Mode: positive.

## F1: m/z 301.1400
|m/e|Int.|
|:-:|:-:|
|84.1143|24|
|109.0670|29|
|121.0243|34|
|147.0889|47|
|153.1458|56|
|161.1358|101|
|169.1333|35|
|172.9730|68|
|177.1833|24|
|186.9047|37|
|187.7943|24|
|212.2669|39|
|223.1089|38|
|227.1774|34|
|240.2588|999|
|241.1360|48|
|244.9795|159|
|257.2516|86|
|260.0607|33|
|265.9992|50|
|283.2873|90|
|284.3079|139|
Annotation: Ion formula probably C16H22NaO4+. A better scan would help confirm this. RT = 943 s

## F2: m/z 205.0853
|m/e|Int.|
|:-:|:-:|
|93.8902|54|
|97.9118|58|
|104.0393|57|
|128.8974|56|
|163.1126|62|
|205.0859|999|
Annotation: Ion formula probably C12H13O3+. A better scan would help confirm this. RT = 936 s

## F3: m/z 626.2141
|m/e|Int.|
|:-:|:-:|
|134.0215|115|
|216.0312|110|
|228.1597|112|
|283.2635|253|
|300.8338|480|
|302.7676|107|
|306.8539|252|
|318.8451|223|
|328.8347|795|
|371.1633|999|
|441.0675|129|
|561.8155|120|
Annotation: Likely siloxane background ion. A better scan would help confirm this. Estimated probability 0.93. RT = 952 s

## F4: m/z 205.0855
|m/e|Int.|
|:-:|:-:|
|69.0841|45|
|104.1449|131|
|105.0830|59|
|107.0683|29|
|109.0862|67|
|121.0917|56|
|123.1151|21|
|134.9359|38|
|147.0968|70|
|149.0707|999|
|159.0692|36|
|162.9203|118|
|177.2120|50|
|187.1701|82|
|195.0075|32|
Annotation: Ion formula probably C12H13O3+. A better scan would help confirm this. Much of the strong signal is not assigned to this ion. RT = 948 s

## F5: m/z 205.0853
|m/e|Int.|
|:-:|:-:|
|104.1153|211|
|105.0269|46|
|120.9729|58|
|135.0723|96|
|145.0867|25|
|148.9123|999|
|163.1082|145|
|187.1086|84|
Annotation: Ion formula probably C12H13O3+. A better scan would help confirm this. Much of the strong signal is not assigned to this ion. RT = 936 s

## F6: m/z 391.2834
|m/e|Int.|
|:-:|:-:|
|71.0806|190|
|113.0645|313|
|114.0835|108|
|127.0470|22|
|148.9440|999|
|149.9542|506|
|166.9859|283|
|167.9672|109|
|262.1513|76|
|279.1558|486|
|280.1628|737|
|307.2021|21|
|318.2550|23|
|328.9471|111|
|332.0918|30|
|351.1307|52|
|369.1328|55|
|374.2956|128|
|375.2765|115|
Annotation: Ion formula probably C24H39O4+. Much of the strong signal is not assigned to this ion. RT = 946 s

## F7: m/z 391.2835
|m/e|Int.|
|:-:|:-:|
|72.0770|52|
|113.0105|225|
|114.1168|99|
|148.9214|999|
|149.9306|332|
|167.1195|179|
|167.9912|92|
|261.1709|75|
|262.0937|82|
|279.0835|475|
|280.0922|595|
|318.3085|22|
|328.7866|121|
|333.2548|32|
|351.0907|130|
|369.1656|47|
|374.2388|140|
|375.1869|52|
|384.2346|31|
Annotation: Ion formula probably C24H39O4+. A better scan would help confirm this. Much of the strong signal is not assigned to this ion. RT = 930 s

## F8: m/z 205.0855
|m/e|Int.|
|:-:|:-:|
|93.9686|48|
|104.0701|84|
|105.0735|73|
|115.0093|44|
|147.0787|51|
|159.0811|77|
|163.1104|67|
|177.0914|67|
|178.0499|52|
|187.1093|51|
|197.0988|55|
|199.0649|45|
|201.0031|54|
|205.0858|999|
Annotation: Neutral losses: CO to 177.0914, CH2O2 to 159.0811. Fragment formulas: 177.0914 C11H13O2+, 159.0811 C11H11O+. Ion formula probably C12H13O3+. RT = 948 s

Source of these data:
Mass spectrometer: LTQ Velos ETD
Method: LC-MS/MS lipidomics positive mode
Run type: blank
Project: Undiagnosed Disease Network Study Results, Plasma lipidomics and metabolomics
